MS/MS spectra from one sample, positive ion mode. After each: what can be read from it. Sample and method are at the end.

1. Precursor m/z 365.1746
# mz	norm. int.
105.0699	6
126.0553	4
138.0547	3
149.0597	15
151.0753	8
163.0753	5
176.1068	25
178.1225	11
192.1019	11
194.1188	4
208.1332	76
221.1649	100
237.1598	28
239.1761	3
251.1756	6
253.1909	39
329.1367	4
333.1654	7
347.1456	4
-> Formula candidates: C15H29N2O6S+ 0.51. If right, neutral C15H28N2O6S, [M+H]+. Under C15H29N2O6S+: peaks explained: 253.1909 C14H25N2O2+, 251.1756 C14H23N2O2+, 237.1598 C13H21N2O2+, 221.1649 C13H21N2O+, 208.1332 C12H18NO2+, 192.1019 C11H14NO2+, 178.1225 C11H16NO+, 176.1068 C11H14NO+, 163.0753 C10H11O2+, 151.0753 C9H11O2+, 149.0597 C9H9O2+, 105.0699 C8H9+. tR 0.7 min.

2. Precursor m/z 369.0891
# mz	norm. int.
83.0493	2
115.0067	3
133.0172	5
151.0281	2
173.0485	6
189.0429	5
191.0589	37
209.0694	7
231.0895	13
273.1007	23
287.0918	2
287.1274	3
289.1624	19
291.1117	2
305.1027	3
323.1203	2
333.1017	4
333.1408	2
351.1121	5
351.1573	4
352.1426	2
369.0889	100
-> Likely metal adduct ion. Estimated probability 0.53. tR 3.0 min.

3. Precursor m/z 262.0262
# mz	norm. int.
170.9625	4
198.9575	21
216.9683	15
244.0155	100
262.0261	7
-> Losses from the precursor: H2O to 244.0155, C2H7N to 216.9683. tR 3.2 min.

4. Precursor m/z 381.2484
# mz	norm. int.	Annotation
75.0443	17	C3H7O2+
83.0492	9	C5H7O+
97.0648	28	C6H9O+
100.1121	23
113.0597	36	C6H9O2+
115.0753	90	C6H11O2+
117.0909	100	C6H13O2+
129.0544	11	C6H9O3+
131.0702	9	C6H11O3+
133.0858	21	C6H13O3+
146.1175	17
175.1328	30	C9H19O3+
189.1119	27	C9H17O4+
207.1221	12	C9H19O5+
247.1537	19	C12H23O5+
265.1645	8	C12H25O6+
299.1279	9
317.1382	10
345.1328	10
345.1707	9
363.1418	12
381.2481	34	precursor
-> C18H37O8+; most likely C18H36O8 as [M+H]+. No structure assigned. Estimated probability 0.86. tR 5.3 min.

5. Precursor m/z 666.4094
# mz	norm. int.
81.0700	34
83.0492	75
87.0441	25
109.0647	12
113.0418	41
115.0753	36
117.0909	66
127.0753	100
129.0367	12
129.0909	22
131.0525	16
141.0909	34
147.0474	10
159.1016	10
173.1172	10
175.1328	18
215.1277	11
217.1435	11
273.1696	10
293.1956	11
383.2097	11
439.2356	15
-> Fragments with one fitting formula: 173.1172 C9H17O3+, 159.1016 C8H15O3+, 141.0909 C8H13O2+, 129.0909 C7H13O2+, 127.0753 C7H11O2+, 117.0909 C6H13O2+, 115.0753 C6H11O2+, 109.0647 C7H9O+, 87.0441 C4H7O2+, 83.0492 C5H7O+, 81.0700 C6H9+. tR 6.0 min.

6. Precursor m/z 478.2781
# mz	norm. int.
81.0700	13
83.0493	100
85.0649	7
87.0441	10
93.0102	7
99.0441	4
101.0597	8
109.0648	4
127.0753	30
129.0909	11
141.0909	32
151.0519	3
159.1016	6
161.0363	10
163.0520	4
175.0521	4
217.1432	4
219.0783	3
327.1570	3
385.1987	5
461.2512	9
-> Formula candidates: C24H41NNaO7+ 0.33. Fragments with one fitting formula: 159.1016 C8H15O3+, 141.0909 C8H13O2+, 129.0909 C7H13O2+, 127.0753 C7H11O2+, 101.0597 C5H9O2+, 87.0441 C4H7O2+, 85.0649 C5H9O+, 83.0493 C5H7O+, 81.0700 C6H9+. tR 6.1 min.

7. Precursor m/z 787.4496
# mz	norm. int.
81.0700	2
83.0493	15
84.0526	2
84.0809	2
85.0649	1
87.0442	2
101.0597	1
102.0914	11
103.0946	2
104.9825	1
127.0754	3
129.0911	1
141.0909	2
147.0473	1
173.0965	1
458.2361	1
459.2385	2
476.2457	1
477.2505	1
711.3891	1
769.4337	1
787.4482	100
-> Fragments with one fitting formula: 141.0909 C8H13O2+, 129.0911 C7H13O2+, 127.0754 C7H11O2+, 102.0914 C5H12NO+, 101.0597 C5H9O2+, 87.0442 C4H7O2+, 85.0649 C5H9O+, 84.0809 C5H10N+, 83.0493 C5H7O+, 81.0700 C6H9+. tR 7.0 min.

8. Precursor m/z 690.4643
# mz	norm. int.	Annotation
75.0444	10	C3H7O2+
81.0701	29	C6H9+
83.0493	100	C5H7O+
85.0650	10	C5H9O+
87.0442	24	C4H7O2+
97.0649	10	C6H9O+
99.0441	11	C5H7O2+
101.0597	12	C5H9O2+
109.0648	13	C7H9O+
113.0597	15	C6H9O2+
115.0754	36	C6H11O2+
117.0910	28	C6H13O2+
127.0754	73	C7H11O2+
129.0910	16	C7H13O2+
133.0860	10	C6H13O3+
141.0910	28	C8H13O2+
159.1018	9	C8H15O3+
173.1175	6	C9H17O3+
175.1328	8	C9H19O3+
215.1280	7	C11H19O4+
217.1431	6	C11H21O4+
673.4376	12	C32H65O14+ (NH3 lost)
-> C32H68NO14+; most likely C32H64O14 as [M+NH4]+. No structure assigned. Estimated probability 0.86. tR 7.1 min.

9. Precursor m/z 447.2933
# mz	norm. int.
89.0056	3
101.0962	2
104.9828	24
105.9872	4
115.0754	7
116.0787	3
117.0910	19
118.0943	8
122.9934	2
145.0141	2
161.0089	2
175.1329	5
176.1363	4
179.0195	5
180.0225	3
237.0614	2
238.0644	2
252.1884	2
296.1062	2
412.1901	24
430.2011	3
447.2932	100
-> Composition C21H44NaO8+; not identified further. Another ion of the same compound would help confirm this. tR 7.2 min.

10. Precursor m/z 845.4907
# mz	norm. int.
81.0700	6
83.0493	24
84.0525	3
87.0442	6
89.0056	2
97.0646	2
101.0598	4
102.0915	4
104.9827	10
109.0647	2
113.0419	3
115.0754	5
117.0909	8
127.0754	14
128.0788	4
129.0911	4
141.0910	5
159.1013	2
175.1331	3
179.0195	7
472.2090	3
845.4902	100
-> Fragments with one fitting formula: 159.1013 C8H15O3+, 141.0910 C8H13O2+, 129.0911 C7H13O2+, 127.0754 C7H11O2+, 117.0909 C6H13O2+, 115.0754 C6H11O2+, 109.0647 C7H9O+, 102.0915 C5H12NO+, 101.0598 C5H9O2+, 97.0646 C6H9O+, 87.0442 C4H7O2+, 83.0493 C5H7O+, 81.0700 C6H9+. tR 7.5 min.

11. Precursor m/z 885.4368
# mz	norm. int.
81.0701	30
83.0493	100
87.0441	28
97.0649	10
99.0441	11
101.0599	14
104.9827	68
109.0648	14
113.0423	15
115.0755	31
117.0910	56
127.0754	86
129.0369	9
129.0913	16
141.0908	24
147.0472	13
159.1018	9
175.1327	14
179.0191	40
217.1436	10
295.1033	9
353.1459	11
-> Fragments with one fitting formula: 159.1018 C8H15O3+, 141.0908 C8H13O2+, 129.0913 C7H13O2+, 127.0754 C7H11O2+, 117.0910 C6H13O2+, 115.0755 C6H11O2+, 109.0648 C7H9O+, 101.0599 C5H9O2+, 99.0441 C5H7O2+, 97.0649 C6H9O+, 87.0441 C4H7O2+, 83.0493 C5H7O+, 81.0701 C6H9+. tR 8.1 min.

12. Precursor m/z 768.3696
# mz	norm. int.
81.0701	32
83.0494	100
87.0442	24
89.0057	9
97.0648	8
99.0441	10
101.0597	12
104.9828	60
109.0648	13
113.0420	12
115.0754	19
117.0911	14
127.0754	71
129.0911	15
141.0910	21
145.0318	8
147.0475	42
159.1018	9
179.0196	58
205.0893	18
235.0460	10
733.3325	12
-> Losses from the precursor: H2O + NH3 to 733.3325. Fragments with one fitting formula: 159.1018 C8H15O3+, 141.0910 C8H13O2+, 129.0911 C7H13O2+, 127.0754 C7H11O2+, 117.0911 C6H13O2+, 115.0754 C6H11O2+, 109.0648 C7H9O+, 101.0597 C5H9O2+, 99.0441 C5H7O2+, 97.0648 C6H9O+, 87.0442 C4H7O2+, 83.0494 C5H7O+, 81.0701 C6H9+. tR 8.2 min.

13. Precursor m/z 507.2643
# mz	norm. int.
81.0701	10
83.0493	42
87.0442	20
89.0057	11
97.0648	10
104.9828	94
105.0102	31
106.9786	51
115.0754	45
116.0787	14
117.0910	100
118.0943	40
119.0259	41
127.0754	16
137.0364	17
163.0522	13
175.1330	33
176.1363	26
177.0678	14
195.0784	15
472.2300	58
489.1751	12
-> Fragments with one fitting formula: 127.0754 C7H11O2+, 117.0910 C6H13O2+, 115.0754 C6H11O2+, 97.0648 C6H9O+, 87.0442 C4H7O2+, 83.0493 C5H7O+, 81.0701 C6H9+. tR 8.3 min.

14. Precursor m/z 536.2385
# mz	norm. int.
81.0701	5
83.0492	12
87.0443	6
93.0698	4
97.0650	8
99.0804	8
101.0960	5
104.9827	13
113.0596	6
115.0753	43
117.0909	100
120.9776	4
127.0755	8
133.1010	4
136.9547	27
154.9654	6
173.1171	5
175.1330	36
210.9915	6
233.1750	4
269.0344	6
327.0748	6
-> Fragments with one fitting formula: 173.1171 C9H17O3+, 127.0755 C7H11O2+, 117.0909 C6H13O2+, 115.0753 C6H11O2+, 113.0596 C6H9O2+, 101.0960 C6H13O+, 99.0804 C6H11O+, 97.0650 C6H9O+, 87.0443 C4H7O2+, 83.0492 C5H7O+, 81.0701 C6H9+. tR 9.2 min.

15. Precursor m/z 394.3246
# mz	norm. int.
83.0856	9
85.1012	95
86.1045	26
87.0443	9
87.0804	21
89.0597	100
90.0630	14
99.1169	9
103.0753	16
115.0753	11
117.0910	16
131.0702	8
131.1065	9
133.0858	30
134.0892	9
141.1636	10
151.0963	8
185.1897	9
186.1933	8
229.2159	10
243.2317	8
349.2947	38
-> Fragments with one fitting formula: 141.1636 C10H21+, 133.0858 C6H13O3+, 131.1065 C7H15O2+, 131.0702 C6H11O3+, 117.0910 C6H13O2+, 115.0753 C6H11O2+, 103.0753 C5H11O2+, 99.1169 C7H15+, 89.0597 C4H9O2+, 87.0804 C5H11O+, 87.0443 C4H7O2+, 85.1012 C6H13+, 83.0856 C6H11+. tR 10.6 min.

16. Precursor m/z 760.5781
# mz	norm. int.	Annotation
83.0492	12	C5H7O+
85.1012	15	C6H13+
87.0442	16	C4H7O2+
89.0597	100	C4H9O2+
91.0575	21
111.1168	6	C8H15+
115.0753	6	C6H11O2+
117.0909	11	C6H13O2+
127.0754	6	C7H11O2+
133.0858	54	C6H13O3+
149.0450	9	C5H9O5+
167.0556	16	C5H11O6+
177.1118	14	C8H17O4+
225.0432	7
239.0955	10
285.2786	5	C18H37O2+
299.0619	34	C9H15O11+
300.0617	16
301.0600	21
359.0296	7
360.0289	6
361.0258	9
-> C38H82NO13+; most likely C38H78O13 as [M+NH4]+. No structure assigned. Estimated probability 0.76. tR 11.3 min.
Possible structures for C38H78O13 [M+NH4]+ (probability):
- CCCCCCCCCCCCCCOCCOCCOCCOCCOCCOCCOCCOCCOCCOCCOCCOCCO (29%)
- other (71%)

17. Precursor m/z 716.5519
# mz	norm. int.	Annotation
81.0700	3
83.0857	6	C6H11+
85.1012	16	C6H13+
87.0440	8	C4H7O2+
89.0597	100	C4H9O2+
95.0857	5	C7H11+
97.1012	6	C7H13+
111.1167	5	C8H15+
115.0754	4
117.0910	13	C6H13O2+
131.0703	4	C6H11O3+
133.0858	59	C6H13O3+
173.0962	3
177.1119	16	C8H17O4+
241.2525	3
285.2788	8	C18H37O2+
329.3080	4
-> Tentatively CCCCCCCCCCCCCCOCCOCCOCCOCCOCCOCCOCCOCCOCCOCCOCCO or a related isomer (C36H74O12, [M+NH4]+). Class: Organooxygen compounds. Estimated probability 0.68. tR 11.3 min.
Possible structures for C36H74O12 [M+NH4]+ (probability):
- CCCCCCCCCCCCCCOCCOCCOCCOCCOCCOCCOCCOCCOCCOCCOCCO (68%)
- other (32%)

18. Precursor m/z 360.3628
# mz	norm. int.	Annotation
91.0542	7	C7H7+
119.0855	100	C9H11+
240.2685	15	C16H34N+
242.2845	3
360.3624	57	precursor
-> Tentatively (4-ethylphenyl)methyl-dimethyl-tetradecylazanium, CCCCCCCCCCCCCC[N+](C)(C)Cc1ccc(CC)cc1 or a related isomer (C25H46N, [M]+). Class: Benzene and substituted derivatives. Estimated probability 0.62. tR 11.5 min.
Possible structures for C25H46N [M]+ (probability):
- (4-ethylphenyl)methyl-dimethyl-tetradecylazanium, CCCCCCCCCCCCCC[N+](C)(C)Cc1ccc(CC)cc1 (62%)
- other (38%)

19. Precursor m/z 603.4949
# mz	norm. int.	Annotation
75.0443	25	C3H7O2+
81.0700	11	C6H9+
97.0648	18	C6H9O+
97.1011	11	C7H13+
113.0596	16	C6H9O2+
115.0754	48	C6H11O2+
117.0909	58	C6H13O2+
131.0704	12	C6H11O3+
133.0858	24
148.0966	13	C6H14NO3+
171.1015	14	C9H15O3+
175.1333	13	C9H19O3+
188.1281	14	C9H18NO3+
191.1273	11	C9H19O4+
305.1957	14	C15H29O6+
320.2945	92	C21H38NO+
322.2239	12	C18H30N2O3+•
338.3041	24	C21H40NO2+
412.3370	13
452.3746	23
470.3850	21	C27H52NO5+
586.4689	100	C33H64NO7+ (NH3 lost)
-> Best ion formula, uncertain: C33H67N2O7+. Another ion of the same compound would help confirm this. Estimated probability 0.76. tR 11.6 min.

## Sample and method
Source given for the study: environmental samples
Mass spectrometer: Q Exactive
Preparation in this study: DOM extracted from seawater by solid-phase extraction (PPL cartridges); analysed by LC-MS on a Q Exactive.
Run details: setting: coral reef; method: Q Exactive LC-MS; material: coral reef seawater dissolved organic matter; extract: solid-phase extraction (PPL)
Data set: DOM - Curacao Coral Reef
